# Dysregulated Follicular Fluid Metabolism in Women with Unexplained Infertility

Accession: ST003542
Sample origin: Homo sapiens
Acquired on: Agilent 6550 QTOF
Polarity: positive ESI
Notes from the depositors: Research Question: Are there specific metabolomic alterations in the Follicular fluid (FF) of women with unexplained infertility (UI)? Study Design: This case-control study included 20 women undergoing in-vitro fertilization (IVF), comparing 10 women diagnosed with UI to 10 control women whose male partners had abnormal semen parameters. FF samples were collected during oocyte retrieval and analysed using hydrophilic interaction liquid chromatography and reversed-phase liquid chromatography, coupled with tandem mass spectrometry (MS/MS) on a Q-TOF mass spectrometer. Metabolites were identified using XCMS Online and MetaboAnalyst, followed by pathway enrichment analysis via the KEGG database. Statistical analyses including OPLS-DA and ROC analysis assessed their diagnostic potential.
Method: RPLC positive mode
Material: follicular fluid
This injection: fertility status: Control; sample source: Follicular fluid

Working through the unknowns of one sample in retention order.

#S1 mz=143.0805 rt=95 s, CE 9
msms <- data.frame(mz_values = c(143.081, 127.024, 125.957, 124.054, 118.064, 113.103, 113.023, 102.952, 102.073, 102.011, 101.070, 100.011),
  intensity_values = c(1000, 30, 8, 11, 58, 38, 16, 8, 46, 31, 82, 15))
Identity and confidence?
Tentative composition C6H11N2O2+.

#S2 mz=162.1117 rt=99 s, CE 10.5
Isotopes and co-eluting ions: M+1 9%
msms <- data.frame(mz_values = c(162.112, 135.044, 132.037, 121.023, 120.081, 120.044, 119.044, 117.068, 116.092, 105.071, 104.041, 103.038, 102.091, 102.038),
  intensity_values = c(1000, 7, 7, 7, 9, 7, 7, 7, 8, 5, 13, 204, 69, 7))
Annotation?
Composition C7H16NO3+; not identified further. This scan alone may not settle the call. (p = 0.98).
Peak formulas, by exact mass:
- 102.091 C5H12NO+ loss of C2H4O2
- 103.038 C4H7O3+ loss of C3H9N
- 162.112 C7H16NO3+ precursor
Candidates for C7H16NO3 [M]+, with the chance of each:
- Carnitine, C[N+](C)(C)CC(O)CC(=O)O, p=0.18
- CC(=O)OC(O)C[N+](C)(C)C (in silico), p=0.13
- (2-hydroxy-3-methoxy-3-oxopropyl)-trimethylazanium, COC(=O)C(O)C[N+](C)(C)C, p=0.09
- other, p=0.60

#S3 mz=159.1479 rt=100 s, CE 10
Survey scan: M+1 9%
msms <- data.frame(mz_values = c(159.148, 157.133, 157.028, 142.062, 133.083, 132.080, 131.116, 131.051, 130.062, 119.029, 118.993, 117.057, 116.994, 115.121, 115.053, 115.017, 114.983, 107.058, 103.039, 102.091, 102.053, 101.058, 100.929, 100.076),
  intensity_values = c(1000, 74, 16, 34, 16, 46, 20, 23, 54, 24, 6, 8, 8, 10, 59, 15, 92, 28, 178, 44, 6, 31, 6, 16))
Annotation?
Mass differences fit C2H4 to 131.116. No confident formula. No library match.

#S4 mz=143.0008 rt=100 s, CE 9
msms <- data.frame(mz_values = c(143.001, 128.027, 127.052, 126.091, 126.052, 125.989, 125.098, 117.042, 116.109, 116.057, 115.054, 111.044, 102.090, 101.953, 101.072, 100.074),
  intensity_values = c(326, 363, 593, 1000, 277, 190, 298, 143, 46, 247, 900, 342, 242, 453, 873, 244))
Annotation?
No confident formula. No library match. The spectrum may be mixed.

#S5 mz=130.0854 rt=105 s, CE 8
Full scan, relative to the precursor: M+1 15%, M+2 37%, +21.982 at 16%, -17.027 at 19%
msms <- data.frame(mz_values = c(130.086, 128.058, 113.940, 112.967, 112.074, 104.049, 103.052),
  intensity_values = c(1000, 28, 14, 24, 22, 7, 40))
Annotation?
Tentative composition C6H12NO2+. This scan alone may not settle the call.

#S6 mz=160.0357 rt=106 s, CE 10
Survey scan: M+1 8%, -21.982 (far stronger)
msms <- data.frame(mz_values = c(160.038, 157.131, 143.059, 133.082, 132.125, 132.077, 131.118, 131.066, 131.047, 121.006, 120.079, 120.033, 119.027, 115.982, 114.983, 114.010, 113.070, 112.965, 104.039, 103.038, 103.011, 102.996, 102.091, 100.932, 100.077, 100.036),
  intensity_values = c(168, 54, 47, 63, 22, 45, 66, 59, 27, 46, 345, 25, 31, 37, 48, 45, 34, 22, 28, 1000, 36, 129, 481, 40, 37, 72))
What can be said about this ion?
Ion C7H7NNaO2+, likely [M+Na]+ of C7H7NO2; structure open. This ion alone may not settle the call. (p = 0.78)

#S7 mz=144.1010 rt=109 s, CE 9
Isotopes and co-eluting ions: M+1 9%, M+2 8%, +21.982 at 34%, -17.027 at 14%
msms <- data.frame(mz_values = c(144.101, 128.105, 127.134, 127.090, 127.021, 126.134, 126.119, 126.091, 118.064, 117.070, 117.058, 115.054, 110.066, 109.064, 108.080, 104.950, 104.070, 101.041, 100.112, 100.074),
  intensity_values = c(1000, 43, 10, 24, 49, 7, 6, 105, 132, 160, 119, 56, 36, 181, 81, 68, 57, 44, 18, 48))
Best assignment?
Composition C7H14NO2+; not identified further.

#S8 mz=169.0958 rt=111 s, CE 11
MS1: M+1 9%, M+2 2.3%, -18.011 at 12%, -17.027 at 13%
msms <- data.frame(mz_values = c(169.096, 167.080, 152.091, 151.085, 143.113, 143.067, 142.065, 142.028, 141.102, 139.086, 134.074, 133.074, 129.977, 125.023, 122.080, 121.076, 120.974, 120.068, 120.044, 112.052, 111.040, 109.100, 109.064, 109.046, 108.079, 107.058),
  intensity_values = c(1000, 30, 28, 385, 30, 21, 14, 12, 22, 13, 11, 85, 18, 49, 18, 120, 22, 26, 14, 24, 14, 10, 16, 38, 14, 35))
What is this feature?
Composition C8H13N2O2+; not identified further. This scan alone may not settle the call. (p = 0.96).
Peak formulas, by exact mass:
- 109.064 C7H9O+ loss of CH4N2O
- 121.076 C7H9N2+ loss of CH4O2
- 141.102 C7H13N2O+ loss of CO
- 151.085 C8H11N2O+ loss of H2O
- 169.096 C8H13N2O2+ precursor

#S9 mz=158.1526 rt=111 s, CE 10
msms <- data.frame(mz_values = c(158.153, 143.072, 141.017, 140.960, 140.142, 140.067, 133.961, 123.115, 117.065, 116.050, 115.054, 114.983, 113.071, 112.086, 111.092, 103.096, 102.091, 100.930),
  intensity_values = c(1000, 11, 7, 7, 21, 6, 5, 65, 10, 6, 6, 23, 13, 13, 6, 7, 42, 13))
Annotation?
Composition C9H20NO+; not identified further.

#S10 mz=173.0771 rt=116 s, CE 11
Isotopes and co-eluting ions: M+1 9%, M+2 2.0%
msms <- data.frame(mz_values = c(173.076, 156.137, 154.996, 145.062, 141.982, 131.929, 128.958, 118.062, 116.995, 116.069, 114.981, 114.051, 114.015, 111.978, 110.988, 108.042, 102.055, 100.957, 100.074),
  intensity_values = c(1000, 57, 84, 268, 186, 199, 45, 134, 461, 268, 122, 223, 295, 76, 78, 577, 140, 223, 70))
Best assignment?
No confident formula. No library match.

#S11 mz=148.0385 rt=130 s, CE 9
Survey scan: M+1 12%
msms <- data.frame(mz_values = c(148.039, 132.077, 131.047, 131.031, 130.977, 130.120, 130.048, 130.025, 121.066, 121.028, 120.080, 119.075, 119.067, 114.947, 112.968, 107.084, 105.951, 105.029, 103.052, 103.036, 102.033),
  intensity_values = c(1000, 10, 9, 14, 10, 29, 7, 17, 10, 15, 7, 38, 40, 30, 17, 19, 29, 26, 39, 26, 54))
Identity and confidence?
Composition C8H6NO2+; not identified further.

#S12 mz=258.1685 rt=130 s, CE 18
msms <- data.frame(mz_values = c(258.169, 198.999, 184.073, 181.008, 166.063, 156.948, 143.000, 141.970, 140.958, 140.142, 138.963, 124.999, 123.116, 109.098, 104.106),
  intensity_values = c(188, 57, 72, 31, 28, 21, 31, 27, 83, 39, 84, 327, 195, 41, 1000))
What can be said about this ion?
Tentative composition C13H24NO4+. This spectrum alone may not be enough to confirm it. (p = 0.75) The spectrum may be mixed.
Peak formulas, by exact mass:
- 123.116 C9H15+ loss of C4H9NO4
- 258.169 C13H24NO4+ precursor

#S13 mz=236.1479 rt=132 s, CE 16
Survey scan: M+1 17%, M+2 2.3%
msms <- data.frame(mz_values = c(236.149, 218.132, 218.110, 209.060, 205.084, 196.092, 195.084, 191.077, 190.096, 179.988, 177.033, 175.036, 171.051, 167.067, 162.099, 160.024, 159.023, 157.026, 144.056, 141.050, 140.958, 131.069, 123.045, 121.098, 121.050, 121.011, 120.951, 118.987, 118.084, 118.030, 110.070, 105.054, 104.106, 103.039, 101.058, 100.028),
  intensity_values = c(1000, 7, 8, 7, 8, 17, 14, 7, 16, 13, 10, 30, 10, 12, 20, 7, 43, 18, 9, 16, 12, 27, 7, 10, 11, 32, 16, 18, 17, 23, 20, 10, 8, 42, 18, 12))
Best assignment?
Tentative composition C11H18N5O+. This ion alone may not settle the call.

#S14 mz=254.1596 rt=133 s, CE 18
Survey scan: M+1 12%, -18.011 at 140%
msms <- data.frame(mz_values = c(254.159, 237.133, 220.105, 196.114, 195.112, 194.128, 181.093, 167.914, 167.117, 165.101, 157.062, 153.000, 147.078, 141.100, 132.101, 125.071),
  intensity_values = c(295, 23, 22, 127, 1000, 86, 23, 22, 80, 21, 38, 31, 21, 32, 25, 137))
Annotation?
Tentatively Verpacamide A, NC(N)=NCCCC1NC(=O)C2CCCN2C1=O or a related isomer (C11H19N5O2, [M+H]+). Likely class: Carboxylic acids and derivatives. (p = 0.57).
Peak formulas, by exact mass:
- 125.071 C6H9N2O+ loss of C5H11N3O
- 167.117 C9H15N2O+ loss of C2H5N3O
- 194.128 C10H16N3O+ loss of CH4N2O
- 195.112 C10H15N2O2+ loss of CH5N3
- 254.159 C11H20N5O2+ precursor
Candidates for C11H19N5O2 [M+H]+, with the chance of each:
- Verpacamide A, NC(N)=NCCCC1NC(=O)C2CCCN2C1=O, p=0.57
- other, p=0.43

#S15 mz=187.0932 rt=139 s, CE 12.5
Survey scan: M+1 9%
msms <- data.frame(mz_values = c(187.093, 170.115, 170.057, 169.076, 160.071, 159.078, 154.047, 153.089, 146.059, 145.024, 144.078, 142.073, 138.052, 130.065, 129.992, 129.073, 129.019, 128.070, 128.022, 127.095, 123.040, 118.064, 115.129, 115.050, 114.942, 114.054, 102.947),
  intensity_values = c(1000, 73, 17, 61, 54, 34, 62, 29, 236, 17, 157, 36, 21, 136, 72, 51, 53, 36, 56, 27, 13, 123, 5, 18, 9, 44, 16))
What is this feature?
Small ions: 118.064 C8H8N+, 114.054 C5H8NO2+. No confident formula. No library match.
